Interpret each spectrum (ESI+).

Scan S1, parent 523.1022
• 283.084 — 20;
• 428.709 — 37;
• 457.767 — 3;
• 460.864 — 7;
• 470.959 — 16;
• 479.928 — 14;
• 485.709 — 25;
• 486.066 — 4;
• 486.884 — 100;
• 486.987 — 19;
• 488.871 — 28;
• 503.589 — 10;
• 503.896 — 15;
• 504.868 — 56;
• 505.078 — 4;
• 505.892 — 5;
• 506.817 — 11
Reads as inorganic or metal-containing ion. Confidence 0.65. Retention 4.2 min.

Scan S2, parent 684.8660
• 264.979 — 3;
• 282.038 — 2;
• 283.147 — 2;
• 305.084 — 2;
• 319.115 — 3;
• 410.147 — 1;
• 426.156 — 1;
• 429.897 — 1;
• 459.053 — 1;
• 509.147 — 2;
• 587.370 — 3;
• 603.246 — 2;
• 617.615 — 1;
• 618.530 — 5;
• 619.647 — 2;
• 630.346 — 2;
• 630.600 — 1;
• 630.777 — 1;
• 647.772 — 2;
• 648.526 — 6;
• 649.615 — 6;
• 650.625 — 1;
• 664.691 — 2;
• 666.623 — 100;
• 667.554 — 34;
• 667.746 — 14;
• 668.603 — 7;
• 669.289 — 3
Reads as inorganic or metal-containing ion. Confidence 0.65. Retention 12.0 min.

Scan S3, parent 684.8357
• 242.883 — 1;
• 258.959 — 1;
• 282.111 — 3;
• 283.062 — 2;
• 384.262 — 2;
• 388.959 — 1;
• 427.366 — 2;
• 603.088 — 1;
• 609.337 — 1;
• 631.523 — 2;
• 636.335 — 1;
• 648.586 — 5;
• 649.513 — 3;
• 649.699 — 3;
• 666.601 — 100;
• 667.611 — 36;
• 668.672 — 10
Reads as inorganic or metal-containing ion. Confidence 0.65. Retention 12.6 min.

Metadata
Organism: Fungi
Acquired on: amaZon X
Preparation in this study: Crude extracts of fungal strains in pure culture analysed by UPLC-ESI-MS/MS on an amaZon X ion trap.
Sample: setting: root endosphere isolate; method: UPLC-ESI-MS/MS, amaZon X; material: crude extract of pure fungal culture
Title: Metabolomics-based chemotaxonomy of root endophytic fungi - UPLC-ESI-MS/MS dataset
Tags: Endophytes, Fungi
Accession: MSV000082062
